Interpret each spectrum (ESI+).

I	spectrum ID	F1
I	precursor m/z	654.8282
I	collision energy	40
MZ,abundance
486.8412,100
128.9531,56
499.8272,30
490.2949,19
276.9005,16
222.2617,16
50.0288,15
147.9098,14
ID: Reads as inorganic or metal-containing ion. RT = 24.9 min

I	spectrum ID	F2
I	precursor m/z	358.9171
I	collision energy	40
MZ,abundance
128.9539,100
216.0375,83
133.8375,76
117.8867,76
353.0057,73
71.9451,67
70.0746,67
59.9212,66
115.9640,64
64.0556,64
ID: Reads as inorganic or metal-containing ion. RT = 24.3 min

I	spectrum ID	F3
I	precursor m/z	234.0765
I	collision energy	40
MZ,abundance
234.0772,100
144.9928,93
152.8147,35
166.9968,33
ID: [M+Na]+ of C7H17NO4S; best candidate, uncertain: C[N+](C)(CCO)CCCS(=O)(=O)[O-]. Class: Organic sulfonic acids and derivatives. Another ion of the same compound would help confirm this. RT = 23.2 min

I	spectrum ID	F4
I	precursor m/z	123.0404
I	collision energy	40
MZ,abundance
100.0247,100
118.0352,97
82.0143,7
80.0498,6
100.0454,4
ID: Likely magnesium adduct ion: MgC4H7N2O+. RT = 29.9 min

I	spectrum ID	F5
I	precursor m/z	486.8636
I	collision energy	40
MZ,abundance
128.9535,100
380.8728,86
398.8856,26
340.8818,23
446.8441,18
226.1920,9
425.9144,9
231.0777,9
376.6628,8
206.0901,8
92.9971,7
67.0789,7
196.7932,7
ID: Reads as inorganic or metal-containing ion. RT = 25.0 min

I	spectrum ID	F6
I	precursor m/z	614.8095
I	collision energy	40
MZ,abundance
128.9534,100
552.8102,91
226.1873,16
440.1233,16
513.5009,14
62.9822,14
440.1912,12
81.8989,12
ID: Reads as inorganic or metal-containing ion. RT = 24.6 min

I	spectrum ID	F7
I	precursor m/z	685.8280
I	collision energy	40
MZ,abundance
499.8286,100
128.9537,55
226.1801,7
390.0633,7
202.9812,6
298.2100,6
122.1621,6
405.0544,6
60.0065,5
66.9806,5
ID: Reads as inorganic or metal-containing ion. A better scan would help confirm this. RT = 24.7 min

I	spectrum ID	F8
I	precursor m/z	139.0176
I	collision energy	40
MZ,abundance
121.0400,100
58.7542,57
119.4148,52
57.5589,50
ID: Likely calcium adduct ion: CaC4H7N2O+. A better scan would help confirm this. RT = 22.4 min

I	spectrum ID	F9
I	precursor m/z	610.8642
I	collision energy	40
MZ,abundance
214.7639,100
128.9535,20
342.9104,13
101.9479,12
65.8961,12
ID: Reads as inorganic or metal-containing ion. RT = 25.0 min

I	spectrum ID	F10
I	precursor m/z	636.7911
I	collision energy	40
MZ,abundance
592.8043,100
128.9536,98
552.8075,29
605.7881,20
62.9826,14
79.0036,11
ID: Reads as inorganic or metal-containing ion. RT = 24.7 min

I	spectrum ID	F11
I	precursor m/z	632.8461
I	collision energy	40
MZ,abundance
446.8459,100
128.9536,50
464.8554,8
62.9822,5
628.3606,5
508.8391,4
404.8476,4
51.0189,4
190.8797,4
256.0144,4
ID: Reads as inorganic or metal-containing ion. RT = 24.9 min

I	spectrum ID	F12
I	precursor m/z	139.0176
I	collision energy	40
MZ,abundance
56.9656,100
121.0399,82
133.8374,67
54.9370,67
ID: Reads as inorganic or metal-containing ion. RT = 28.5 min

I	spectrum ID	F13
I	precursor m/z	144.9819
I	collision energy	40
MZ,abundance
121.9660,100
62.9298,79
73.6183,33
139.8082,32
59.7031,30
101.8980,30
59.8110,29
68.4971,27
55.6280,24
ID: Reads as inorganic or metal-containing ion. A better scan would help confirm this. RT = 22.5 min

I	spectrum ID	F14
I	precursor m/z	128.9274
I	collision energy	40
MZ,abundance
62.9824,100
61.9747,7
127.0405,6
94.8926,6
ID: Reads as inorganic or metal-containing ion. The spectrum may be mixed. RT = 24.6 min

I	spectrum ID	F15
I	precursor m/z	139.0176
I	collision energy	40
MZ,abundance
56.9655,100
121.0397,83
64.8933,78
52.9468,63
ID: Reads as inorganic or metal-containing ion. RT = 29.9 min

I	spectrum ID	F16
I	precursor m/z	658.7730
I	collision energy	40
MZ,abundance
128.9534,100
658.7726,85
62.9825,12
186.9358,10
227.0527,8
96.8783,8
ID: Reads as inorganic or metal-containing ion. RT = 24.7 min

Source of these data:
Acquired on: Thermo Q Exactive Orbitrap
Run type: medium control
Material: DMEM with 10% fetal bovine serum
Treatment: untreated
Sample: chromatography: HILIC; SeQuant ZIC-pHILIC 5um polymer, 150x2.1mm; group: NT
Dataset: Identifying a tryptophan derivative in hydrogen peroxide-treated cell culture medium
